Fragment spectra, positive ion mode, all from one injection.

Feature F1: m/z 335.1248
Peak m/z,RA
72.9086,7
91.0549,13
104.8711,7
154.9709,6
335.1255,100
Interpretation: Best ion formula, uncertain: C19H20NaO4+. It comes off at 988 s.

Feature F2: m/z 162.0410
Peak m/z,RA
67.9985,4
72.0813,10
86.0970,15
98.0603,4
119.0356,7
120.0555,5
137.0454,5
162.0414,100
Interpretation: Mass differences fit HNCO to 119.0356. Fragments with one fitting formula: 119.0356 C5H3N4+. No confident formula. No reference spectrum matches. It comes off at 267 s.

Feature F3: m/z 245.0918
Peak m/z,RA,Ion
70.0660,3,
72.0815,4,
83.0500,3,
86.0972,4,
91.0548,68,C7H7+
114.0918,4,
130.0653,70,C9H8N+
147.0914,10,C9H11N2+
157.0762,25,C10H9N2+
158.0602,15,C10H8NO+
175.0868,80,C10H11N2O+
203.0817,100,C11H11N2O2+
213.0777,7,
245.0923,16,precursor
Interpretation: Likely formula C13H12N2O3 ([M+H]+, ion C13H13N2O3+). Confidence 0.76. It comes off at 314 s.
Structure candidates for C13H12N2O3 [M+H]+, most likely first: 1-acetyl-3-benzylidenepiperazine-2,5-dione, CC(=O)N1CC(=O)NC(=Cc2ccccc2)C1=O 48%; other 52%

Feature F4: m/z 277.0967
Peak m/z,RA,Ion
86.0971,6,
100.0759,4,
132.0445,65,C8H6NO+
168.9958,4,
221.1075,100,C15H13N2+
249.1030,24,C16H13N2O+
260.0804,4,
277.0967,25,precursor
Interpretation: Best ion formula, uncertain: C17H13N2O2+. Confidence 0.71. It comes off at 475 s.

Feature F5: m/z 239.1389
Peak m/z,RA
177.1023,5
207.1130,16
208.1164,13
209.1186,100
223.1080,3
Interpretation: Best ion formula, uncertain: C12H19N2O3+. Another ion of the same compound would help confirm this. It comes off at 286 s.

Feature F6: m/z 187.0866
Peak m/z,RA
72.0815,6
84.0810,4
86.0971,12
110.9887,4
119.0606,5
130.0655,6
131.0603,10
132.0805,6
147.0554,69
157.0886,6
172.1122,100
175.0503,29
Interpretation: Fragments with one fitting formula: 131.0603 C8H7N2+, 130.0655 C9H8N+, 119.0606 C7H7N2+, 72.0815 C4H10N+. No confident formula. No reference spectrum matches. It comes off at 401 s.

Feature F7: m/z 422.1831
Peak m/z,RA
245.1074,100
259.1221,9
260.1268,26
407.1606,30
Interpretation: Ranked ion formulas (unconfirmed): C16H35NNaO6P2+, score 0.10. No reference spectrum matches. It comes off at 664 s.

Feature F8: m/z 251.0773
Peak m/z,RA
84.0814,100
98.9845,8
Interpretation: Ranked ion formulas (unconfirmed): C10H11N4O4+, score 0.86. The first would be C10H10N4O4 as [M+H]+. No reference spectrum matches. It comes off at 337 s.

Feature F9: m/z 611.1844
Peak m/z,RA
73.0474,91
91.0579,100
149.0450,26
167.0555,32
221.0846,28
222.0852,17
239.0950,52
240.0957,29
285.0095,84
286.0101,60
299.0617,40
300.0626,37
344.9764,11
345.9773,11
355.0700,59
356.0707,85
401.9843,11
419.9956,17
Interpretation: Likely siloxane background ion. Confidence 0.95. It comes off at 1497 s.

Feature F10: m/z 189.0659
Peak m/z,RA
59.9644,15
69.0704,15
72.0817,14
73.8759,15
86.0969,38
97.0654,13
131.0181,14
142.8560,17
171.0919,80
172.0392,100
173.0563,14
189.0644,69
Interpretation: Best ion formula, uncertain: C10H9N2O2+. It comes off at 367 s.

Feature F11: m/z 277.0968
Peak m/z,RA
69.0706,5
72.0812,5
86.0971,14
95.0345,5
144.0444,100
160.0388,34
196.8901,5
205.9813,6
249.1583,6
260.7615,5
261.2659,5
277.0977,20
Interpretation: Fragments with one fitting formula: 86.0971 C5H12N+. Ranked ion formulas (unconfirmed): C9H17N4O4S+, score 0.49. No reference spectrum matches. It comes off at 540 s.

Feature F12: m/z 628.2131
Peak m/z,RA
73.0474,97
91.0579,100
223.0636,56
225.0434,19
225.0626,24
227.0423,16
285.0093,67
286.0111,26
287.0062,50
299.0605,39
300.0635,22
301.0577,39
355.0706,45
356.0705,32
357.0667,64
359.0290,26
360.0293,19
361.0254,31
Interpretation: No confident formula. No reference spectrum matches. It comes off at 1439 s.

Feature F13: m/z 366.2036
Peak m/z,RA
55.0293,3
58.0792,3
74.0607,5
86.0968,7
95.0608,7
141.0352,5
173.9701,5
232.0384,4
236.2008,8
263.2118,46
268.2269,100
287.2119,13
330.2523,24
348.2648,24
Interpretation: Mass differences fit H3PO4 to 268.2269. Fragments with one fitting formula: 95.0608 C5H7N2+, 86.0968 C5H12N+. No confident formula. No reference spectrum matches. It comes off at 522 s.

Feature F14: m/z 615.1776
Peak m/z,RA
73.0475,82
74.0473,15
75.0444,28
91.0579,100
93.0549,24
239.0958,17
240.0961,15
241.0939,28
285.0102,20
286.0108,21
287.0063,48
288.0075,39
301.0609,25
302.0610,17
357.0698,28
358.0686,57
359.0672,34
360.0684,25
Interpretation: Fragments with one fitting formula: 93.0549 C3H9O3+, 75.0444 C3H7O2+. No confident formula. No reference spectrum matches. It comes off at 1499 s.

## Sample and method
Source: Caenorhabditis elegans
Instrument: Q Exactive HF
Study design: Comparative metabolomics of C. elegans mutants lacking lysosome-related organelles (glo-1) or carboxylesterases (cest genes) against wild type, to find which modular ascarosides and glucosides depend on them. Worm body (endo) and spent medium (exo) extracts were analysed.
Material: spent medium (exo-metabolome)
Method: MS2 acquisition: inc2
Genotype: wild type (N2)
Title: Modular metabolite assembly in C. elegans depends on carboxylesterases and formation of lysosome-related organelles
